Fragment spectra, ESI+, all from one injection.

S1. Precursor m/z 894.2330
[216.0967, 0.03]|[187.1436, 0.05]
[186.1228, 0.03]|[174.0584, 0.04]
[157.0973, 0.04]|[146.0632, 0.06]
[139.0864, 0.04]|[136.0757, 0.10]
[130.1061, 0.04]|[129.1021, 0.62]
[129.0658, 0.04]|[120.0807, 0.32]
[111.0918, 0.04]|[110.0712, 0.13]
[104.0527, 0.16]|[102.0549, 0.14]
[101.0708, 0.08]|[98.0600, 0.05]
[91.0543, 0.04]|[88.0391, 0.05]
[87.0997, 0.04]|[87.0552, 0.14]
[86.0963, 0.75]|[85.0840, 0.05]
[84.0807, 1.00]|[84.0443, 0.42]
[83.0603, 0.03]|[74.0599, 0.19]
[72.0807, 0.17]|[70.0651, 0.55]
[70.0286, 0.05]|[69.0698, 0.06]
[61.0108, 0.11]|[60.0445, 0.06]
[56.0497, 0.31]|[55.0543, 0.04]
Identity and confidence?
Small ions: 136.0757 C8H10NO+, 110.0712 C5H8N3+, 102.0549 C4H8NO2+, 101.0708 C4H9N2O+, 87.0552 C3H7N2O+, 86.0963 C5H12N+, 84.0807 C5H10N+, 84.0443 C4H6NO+, 74.0599 C3H8NO+, 72.0807 C4H10N+, 70.0651 C4H8N+, 70.0286 C3H4NO+, 69.0698 C5H9+, 60.0445 C2H6NO+, 56.0497 C3H6N+. Possible markers: 86.0963 (leucine or isoleucine immonium), 84.0807 (lysine or pipecolate immonium), 84.0443 (glutamate or glutamine fragment). tR 5.6 min.

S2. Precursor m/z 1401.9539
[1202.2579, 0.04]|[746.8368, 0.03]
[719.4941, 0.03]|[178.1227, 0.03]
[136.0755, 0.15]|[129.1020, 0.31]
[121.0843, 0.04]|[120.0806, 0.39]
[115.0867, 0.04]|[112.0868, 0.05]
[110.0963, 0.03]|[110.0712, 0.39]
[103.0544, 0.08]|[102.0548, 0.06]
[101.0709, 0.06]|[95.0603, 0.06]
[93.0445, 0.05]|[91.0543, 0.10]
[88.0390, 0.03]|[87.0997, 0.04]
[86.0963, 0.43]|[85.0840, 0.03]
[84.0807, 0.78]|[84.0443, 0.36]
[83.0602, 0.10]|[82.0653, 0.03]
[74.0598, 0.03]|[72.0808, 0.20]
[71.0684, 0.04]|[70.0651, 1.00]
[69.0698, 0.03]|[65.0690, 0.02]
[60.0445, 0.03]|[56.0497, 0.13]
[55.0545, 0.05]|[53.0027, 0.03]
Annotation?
Small ions: 136.0755 C8H10NO+, 112.0868 C5H10N3+, 110.0712 C5H8N3+, 103.0544 C8H7+, 102.0548 C4H8NO2+, 101.0709 C4H9N2O+, 95.0603 C5H7N2+, 93.0445 C5H5N2+, 91.0543 C7H7+, 86.0963 C5H12N+, 84.0807 C5H10N+, 84.0443 C4H6NO+, 83.0602 C4H7N2+, 72.0808 C4H10N+, 70.0651 C4H8N+, 56.0497 C3H6N+. Possible markers: 136.0755 (tyrosine immonium), 110.0712 (histidine immonium), 86.0963 (leucine or isoleucine immonium). tR 5.6 min.

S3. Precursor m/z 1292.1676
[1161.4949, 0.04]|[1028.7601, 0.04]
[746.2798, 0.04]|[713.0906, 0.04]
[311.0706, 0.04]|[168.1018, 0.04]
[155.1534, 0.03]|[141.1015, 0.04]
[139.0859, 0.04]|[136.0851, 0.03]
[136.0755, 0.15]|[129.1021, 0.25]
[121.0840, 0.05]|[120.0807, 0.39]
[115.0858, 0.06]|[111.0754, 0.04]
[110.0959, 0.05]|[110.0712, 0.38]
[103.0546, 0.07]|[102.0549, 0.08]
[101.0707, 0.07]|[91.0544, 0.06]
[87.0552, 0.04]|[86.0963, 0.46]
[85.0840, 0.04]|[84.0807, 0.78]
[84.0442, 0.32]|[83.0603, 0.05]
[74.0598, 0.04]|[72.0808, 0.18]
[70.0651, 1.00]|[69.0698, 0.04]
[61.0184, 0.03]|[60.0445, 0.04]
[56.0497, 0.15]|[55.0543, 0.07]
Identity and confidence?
Small ions: 136.0755 C8H10NO+, 115.0858 C5H11N2O+, 110.0712 C5H8N3+, 103.0546 C8H7+, 102.0549 C4H8NO2+, 101.0707 C4H9N2O+, 91.0544 C7H7+, 86.0963 C5H12N+, 84.0807 C5H10N+, 84.0442 C4H6NO+, 83.0603 C4H7N2+, 72.0808 C4H10N+, 70.0651 C4H8N+, 56.0497 C3H6N+, 55.0543 C4H7+. Possible markers: 136.0755 (tyrosine immonium), 110.0712 (histidine immonium), 86.0963 (leucine or isoleucine immonium). tR 5.6 min.

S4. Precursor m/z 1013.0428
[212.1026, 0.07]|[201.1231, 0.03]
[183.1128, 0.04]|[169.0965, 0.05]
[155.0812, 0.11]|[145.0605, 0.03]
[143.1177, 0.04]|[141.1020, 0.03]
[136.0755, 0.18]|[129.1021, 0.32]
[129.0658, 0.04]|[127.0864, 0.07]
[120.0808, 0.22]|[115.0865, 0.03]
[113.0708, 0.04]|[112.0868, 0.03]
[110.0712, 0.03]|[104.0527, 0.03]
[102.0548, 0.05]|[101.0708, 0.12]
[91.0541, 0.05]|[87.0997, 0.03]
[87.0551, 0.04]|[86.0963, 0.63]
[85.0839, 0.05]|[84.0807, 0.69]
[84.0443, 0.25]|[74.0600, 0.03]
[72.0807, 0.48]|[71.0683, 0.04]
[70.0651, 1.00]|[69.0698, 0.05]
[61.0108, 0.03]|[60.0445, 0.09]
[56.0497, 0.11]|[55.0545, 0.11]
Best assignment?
Small ions: 155.0812 C7H11N2O2+, 136.0755 C8H10NO+, 127.0864 C6H11N2O+, 102.0548 C4H8NO2+, 101.0708 C4H9N2O+, 91.0541 C7H7+, 86.0963 C5H12N+, 84.0807 C5H10N+, 84.0443 C4H6NO+, 72.0807 C4H10N+, 70.0651 C4H8N+, 69.0698 C5H9+, 60.0445 C2H6NO+, 56.0497 C3H6N+, 55.0545 C4H7+. Possible markers: 136.0755 (tyrosine immonium), 86.0963 (leucine or isoleucine immonium), 84.0807 (lysine or pipecolate immonium). tR 5.6 min.

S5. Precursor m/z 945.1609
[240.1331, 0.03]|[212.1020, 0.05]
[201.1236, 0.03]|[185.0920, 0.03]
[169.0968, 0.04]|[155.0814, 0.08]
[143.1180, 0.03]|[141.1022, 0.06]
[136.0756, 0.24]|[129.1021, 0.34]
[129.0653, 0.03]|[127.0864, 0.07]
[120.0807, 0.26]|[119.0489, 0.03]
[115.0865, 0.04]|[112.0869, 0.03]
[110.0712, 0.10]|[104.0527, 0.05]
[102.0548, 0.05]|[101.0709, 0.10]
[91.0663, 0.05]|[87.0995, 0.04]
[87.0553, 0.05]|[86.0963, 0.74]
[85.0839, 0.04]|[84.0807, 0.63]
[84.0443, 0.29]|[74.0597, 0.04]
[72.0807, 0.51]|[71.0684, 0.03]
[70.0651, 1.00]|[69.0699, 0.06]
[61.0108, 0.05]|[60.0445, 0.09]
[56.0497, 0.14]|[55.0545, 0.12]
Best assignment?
Small ions: 155.0814 C7H11N2O2+, 141.1022 C7H13N2O+, 136.0756 C8H10NO+, 127.0864 C6H11N2O+, 110.0712 C5H8N3+, 101.0709 C4H9N2O+, 87.0553 C3H7N2O+, 86.0963 C5H12N+, 84.0807 C5H10N+, 84.0443 C4H6NO+, 72.0807 C4H10N+, 70.0651 C4H8N+, 69.0699 C5H9+, 60.0445 C2H6NO+, 56.0497 C3H6N+, 55.0545 C4H7+. Possible markers: 136.0756 (tyrosine immonium), 86.0963 (leucine or isoleucine immonium), 84.0807 (lysine or pipecolate immonium). tR 5.6 min.

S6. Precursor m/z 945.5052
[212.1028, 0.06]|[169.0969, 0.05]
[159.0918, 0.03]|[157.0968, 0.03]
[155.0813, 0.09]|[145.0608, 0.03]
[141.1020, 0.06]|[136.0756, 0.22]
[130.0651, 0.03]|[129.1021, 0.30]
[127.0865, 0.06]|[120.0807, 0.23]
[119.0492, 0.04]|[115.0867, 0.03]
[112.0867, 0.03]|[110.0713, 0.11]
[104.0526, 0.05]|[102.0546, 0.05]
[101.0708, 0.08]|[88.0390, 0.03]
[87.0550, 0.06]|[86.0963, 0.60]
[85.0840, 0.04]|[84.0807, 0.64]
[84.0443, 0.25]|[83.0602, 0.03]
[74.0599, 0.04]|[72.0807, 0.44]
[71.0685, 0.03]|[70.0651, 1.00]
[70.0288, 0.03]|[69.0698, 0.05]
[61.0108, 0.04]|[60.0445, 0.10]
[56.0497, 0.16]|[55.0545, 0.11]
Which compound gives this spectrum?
Small ions: 155.0813 C7H11N2O2+, 141.1020 C7H13N2O+, 136.0756 C8H10NO+, 127.0865 C6H11N2O+, 110.0713 C5H8N3+, 101.0708 C4H9N2O+, 87.0550 C3H7N2O+, 86.0963 C5H12N+, 84.0807 C5H10N+, 84.0443 C4H6NO+, 72.0807 C4H10N+, 70.0651 C4H8N+, 69.0698 C5H9+, 60.0445 C2H6NO+, 56.0497 C3H6N+, 55.0545 C4H7+. Possible markers: 136.0756 (tyrosine immonium), 86.0963 (leucine or isoleucine immonium), 84.0807 (lysine or pipecolate immonium). tR 5.6 min.

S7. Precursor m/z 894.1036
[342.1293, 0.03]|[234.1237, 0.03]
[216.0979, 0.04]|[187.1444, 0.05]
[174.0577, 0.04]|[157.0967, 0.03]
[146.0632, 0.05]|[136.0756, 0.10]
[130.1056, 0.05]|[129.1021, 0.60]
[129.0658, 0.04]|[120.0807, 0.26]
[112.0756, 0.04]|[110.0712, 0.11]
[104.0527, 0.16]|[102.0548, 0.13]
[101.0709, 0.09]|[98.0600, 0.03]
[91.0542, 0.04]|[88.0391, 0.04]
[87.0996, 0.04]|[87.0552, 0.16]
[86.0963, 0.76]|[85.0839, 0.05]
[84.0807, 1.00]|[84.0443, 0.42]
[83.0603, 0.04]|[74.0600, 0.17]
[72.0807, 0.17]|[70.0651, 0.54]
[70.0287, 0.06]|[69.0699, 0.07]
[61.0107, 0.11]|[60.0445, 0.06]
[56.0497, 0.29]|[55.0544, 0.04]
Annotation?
Small ions: 136.0756 C8H10NO+, 110.0712 C5H8N3+, 102.0548 C4H8NO2+, 101.0709 C4H9N2O+, 87.0552 C3H7N2O+, 86.0963 C5H12N+, 84.0807 C5H10N+, 84.0443 C4H6NO+, 74.0600 C3H8NO+, 72.0807 C4H10N+, 70.0651 C4H8N+, 70.0287 C3H4NO+, 69.0699 C5H9+, 60.0445 C2H6NO+, 56.0497 C3H6N+. Possible markers: 86.0963 (leucine or isoleucine immonium), 84.0807 (lysine or pipecolate immonium), 84.0443 (glutamate or glutamine fragment). tR 5.6 min.

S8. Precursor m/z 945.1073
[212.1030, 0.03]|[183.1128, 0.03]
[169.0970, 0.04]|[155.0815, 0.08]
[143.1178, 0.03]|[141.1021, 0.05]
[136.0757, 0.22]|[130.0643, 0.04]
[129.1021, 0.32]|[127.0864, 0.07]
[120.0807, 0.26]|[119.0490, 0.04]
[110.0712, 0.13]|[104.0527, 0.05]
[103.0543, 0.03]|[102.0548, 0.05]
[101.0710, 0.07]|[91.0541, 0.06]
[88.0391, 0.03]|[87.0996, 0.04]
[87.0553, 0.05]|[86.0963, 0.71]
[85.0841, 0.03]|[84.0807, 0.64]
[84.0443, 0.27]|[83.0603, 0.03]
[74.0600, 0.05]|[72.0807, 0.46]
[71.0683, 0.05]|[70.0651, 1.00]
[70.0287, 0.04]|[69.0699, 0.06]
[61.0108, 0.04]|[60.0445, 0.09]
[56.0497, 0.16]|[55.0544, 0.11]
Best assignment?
Small ions: 155.0815 C7H11N2O2+, 141.1021 C7H13N2O+, 136.0757 C8H10NO+, 127.0864 C6H11N2O+, 110.0712 C5H8N3+, 101.0710 C4H9N2O+, 91.0541 C7H7+, 87.0553 C3H7N2O+, 86.0963 C5H12N+, 84.0807 C5H10N+, 84.0443 C4H6NO+, 72.0807 C4H10N+, 70.0651 C4H8N+, 69.0699 C5H9+, 60.0445 C2H6NO+, 56.0497 C3H6N+, 55.0544 C4H7+. Possible markers: 136.0757 (tyrosine immonium), 86.0963 (leucine or isoleucine immonium), 84.0807 (lysine or pipecolate immonium). tR 5.6 min.

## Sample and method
Sample origin: Mus musculus
Mass spectrometer: Q Exactive
Study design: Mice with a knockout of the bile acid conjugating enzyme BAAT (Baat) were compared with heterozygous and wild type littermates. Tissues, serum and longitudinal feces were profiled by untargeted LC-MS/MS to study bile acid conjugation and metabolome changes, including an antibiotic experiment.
Sample: extract: 70% methanol; material: liver
Title: BAAT knockout mouse metabolome
